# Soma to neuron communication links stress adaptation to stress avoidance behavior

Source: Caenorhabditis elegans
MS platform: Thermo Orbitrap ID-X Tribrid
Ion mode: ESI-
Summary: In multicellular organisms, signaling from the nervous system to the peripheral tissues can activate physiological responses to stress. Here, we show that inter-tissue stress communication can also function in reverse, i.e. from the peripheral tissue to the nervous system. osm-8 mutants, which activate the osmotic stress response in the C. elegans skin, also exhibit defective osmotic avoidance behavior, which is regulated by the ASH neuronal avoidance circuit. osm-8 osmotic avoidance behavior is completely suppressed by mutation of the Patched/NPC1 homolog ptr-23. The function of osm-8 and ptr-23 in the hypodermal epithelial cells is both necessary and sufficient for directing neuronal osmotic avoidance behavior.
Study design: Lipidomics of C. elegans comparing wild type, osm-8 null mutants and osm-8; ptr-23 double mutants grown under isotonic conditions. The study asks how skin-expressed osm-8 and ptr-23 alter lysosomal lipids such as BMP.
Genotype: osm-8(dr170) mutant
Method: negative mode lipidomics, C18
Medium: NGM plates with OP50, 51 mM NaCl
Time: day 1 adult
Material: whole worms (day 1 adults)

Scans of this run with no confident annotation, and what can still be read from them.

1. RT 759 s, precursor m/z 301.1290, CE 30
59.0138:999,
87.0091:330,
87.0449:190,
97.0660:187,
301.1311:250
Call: Tentative composition C14H21O7-. The spectrum may be mixed.
Peak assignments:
  301.1311 = precursor
  97.0660 = C6H9O-
  87.0449 = C4H7O2-
  87.0091 = C3H3O3-
  59.0138 = C2H3O2-

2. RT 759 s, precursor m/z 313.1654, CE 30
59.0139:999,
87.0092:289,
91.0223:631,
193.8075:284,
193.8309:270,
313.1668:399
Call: Ion formula C16H25O6-; adduct and structure open. A better scan would help confirm this. The spectrum may be mixed.
Peak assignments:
  313.1668 = precursor
  87.0092 = C3H3O3-
  59.0139 = C2H3O2-

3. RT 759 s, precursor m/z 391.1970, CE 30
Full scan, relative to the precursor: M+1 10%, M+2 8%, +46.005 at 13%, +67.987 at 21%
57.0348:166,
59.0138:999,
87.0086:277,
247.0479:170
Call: Tentative composition C18H31O9-.
Peak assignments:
  87.0086 = C3H3O3-
  59.0138 = C2H3O2-
  57.0348 = C3H5O-

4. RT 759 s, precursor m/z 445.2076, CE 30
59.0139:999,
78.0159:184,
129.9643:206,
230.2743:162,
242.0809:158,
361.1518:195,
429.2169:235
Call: Ion formula C21H33O10-; adduct and structure open. A better scan would help confirm this. The spectrum may be mixed.

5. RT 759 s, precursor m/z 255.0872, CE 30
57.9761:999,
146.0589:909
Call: Tentative composition C12H15O6-. A better scan would help confirm this. The spectrum may be mixed.

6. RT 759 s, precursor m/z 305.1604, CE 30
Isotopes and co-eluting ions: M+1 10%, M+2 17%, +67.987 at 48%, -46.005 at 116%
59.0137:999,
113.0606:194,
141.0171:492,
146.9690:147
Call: Tentative composition C14H25O7-. A better scan would help confirm this.
Peak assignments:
  113.0606 = C6H9O2- (loss of C8H16O5)
  59.0137 = C2H3O2-

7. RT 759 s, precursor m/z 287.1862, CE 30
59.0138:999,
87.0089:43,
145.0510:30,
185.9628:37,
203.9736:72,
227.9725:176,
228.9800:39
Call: Tentative composition C15H27O5-. Another ion of the same compound would help confirm this. The spectrum may be mixed.
Peak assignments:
  87.0089 = C3H3O3-
  59.0138 = C2H3O2-

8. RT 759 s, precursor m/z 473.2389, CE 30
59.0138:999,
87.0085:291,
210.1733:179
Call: Tentative composition C23H37O10-. Another ion of the same compound would help confirm this. The spectrum may be mixed.
Peak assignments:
  87.0085 = C3H3O3-
  59.0138 = C2H3O2-

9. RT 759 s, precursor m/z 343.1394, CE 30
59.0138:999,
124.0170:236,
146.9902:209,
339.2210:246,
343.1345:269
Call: Tentative composition C16H23O8-. The spectrum may be mixed.
Peak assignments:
  124.0170 = C6H4O3-•
  59.0138 = C2H3O2-

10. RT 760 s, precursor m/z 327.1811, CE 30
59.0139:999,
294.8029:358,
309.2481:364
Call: Tentative composition C17H27O6-. The spectrum may be mixed.
Peak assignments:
  59.0139 = C2H3O2-

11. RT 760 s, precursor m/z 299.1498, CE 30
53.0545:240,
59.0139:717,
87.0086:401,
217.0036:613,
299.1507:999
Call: Tentative composition C15H23O6-. A better scan would help confirm this. The spectrum may be mixed.
Peak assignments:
  299.1507 = precursor
  87.0086 = C3H3O3-
  59.0139 = C2H3O2-

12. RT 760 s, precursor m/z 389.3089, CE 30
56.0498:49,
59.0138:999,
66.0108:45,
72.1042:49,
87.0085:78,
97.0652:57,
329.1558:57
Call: Candidate ion formulas, none certain: C22H45O3S- 0.34. The spectrum may be mixed.

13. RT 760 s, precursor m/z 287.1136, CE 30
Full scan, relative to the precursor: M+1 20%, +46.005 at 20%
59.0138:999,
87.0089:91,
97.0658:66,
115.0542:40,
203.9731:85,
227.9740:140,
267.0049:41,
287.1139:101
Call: Tentative composition C13H19O7-.
Peak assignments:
  287.1139 = precursor
  97.0658 = C6H9O- (loss of C7H10O6)
  87.0089 = C3H3O3-
  59.0138 = C2H3O2-

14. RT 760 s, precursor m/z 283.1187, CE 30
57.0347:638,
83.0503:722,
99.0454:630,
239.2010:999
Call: Tentative composition C14H19O6-. A better scan would help confirm this. The spectrum may be mixed.
Peak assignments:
  99.0454 = C5H7O2- (loss of C9H12O4)
  83.0503 = C5H7O-
  57.0347 = C3H5O-

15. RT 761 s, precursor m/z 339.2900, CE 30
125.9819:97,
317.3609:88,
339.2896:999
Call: Tentative composition C21H39O3-. A better scan would help confirm this. The spectrum may be mixed.

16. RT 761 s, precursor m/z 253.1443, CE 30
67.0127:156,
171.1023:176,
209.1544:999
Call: C14H21O4-; most likely C14H22O4 as [M-H]-. No structure assigned. The spectrum may be mixed.
Structure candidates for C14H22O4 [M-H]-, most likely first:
  26% C=C1C(=O)OC(CCCCCCCC)C1C(=O)O
  4% 4-methyl-2-octyl-5-oxo-2H-furan-3-carboxylic acid, CCCCCCCCC1OC(=O)C(C)=C1C(=O)O
  70% none of these
Peak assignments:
  209.1544 = C13H21O2- (loss of CO2)
  171.1023 = C9H15O3- (loss of C5H6O)

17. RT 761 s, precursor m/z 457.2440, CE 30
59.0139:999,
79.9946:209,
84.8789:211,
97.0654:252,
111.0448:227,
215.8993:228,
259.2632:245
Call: Tentative composition C23H37O9-. A better scan would help confirm this. The spectrum may be mixed.
Peak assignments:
  111.0448 = C6H7O2-
  97.0654 = C6H9O-
  59.0139 = C2H3O2-

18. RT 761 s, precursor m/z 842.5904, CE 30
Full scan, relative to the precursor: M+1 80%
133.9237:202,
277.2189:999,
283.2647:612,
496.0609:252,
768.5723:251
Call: Ion formula C46H85NO10P-; adduct and structure open.

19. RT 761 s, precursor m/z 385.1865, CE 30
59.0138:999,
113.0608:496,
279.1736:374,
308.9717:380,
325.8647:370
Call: Tentative composition C19H29O8-. A better scan would help confirm this. The spectrum may be mixed.
Peak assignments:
  113.0608 = C6H9O2-
  59.0138 = C2H3O2-

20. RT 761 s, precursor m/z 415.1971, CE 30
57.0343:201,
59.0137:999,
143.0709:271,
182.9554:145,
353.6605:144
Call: Tentative composition C20H31O9-. A better scan would help confirm this. The spectrum may be mixed.
Peak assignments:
  143.0709 = C7H11O3-
  59.0137 = C2H3O2-
  57.0343 = C3H5O-

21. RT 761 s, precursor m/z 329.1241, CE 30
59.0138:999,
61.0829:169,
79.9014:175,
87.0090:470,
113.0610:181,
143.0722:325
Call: Tentative composition C15H21O8-. Another ion of the same compound would help confirm this. The spectrum may be mixed.
Peak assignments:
  143.0722 = C7H11O3- (loss of C8H10O5)
  113.0610 = C6H9O2-
  87.0090 = C3H3O3-
  59.0138 = C2H3O2-

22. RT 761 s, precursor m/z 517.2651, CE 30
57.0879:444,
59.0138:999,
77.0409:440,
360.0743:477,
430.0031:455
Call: Tentative composition C25H41O11-. Another ion of the same compound would help confirm this. The spectrum may be mixed.

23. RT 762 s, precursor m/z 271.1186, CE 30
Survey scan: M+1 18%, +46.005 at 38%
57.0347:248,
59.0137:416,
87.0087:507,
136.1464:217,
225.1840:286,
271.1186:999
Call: Tentative composition C13H19O6-.
Peak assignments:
  271.1186 = precursor
  87.0087 = C3H3O3- (loss of C10H16O3)
  59.0137 = C2H3O2-
  57.0347 = C3H5O-

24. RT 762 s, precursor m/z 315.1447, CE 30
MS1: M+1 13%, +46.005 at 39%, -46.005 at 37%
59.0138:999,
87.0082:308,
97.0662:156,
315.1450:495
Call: Tentative composition C15H23O7-.
Peak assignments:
  315.1450 = precursor
  97.0662 = C6H9O-
  87.0082 = C3H3O3-
  59.0138 = C2H3O2-

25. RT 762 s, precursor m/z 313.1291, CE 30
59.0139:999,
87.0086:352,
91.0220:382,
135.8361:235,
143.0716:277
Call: Tentative composition C15H21O7-. A better scan would help confirm this. The spectrum may be mixed.
Peak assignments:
  143.0716 = C7H11O3- (loss of C8H10O4)
  87.0086 = C3H3O3-
  59.0139 = C2H3O2-

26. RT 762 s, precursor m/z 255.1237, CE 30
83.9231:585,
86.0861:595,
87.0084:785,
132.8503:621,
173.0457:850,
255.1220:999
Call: Ion formula C13H19O5-; adduct and structure open. A better scan would help confirm this. The spectrum may be mixed.

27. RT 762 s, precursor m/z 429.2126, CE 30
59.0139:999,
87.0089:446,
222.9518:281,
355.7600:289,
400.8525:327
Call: Tentative composition C21H33O9-. A better scan would help confirm this. The spectrum may be mixed.
Peak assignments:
  87.0089 = C3H3O3-
  59.0139 = C2H3O2-

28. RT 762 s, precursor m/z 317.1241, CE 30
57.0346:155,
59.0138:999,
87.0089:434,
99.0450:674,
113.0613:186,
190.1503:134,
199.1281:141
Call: Tentative composition C14H21O8-. The spectrum may be mixed.
Peak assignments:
  113.0613 = C6H9O2-
  99.0450 = C5H7O2-
  87.0089 = C3H3O3-
  59.0138 = C2H3O2-
  57.0346 = C3H5O-

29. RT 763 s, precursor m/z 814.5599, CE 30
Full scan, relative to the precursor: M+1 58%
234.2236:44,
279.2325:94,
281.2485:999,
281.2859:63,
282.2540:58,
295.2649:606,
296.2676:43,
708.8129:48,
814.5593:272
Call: A weak lead: PS 38:2, C44H82NO10P, [M-H]-.
Peak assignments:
  814.5593 = precursor
  295.2649 = C19H35O2-
  281.2859 = C19H37O-
  281.2485 = C18H33O2-
  279.2325 = C18H31O2-
  234.2236 = C16H28N-
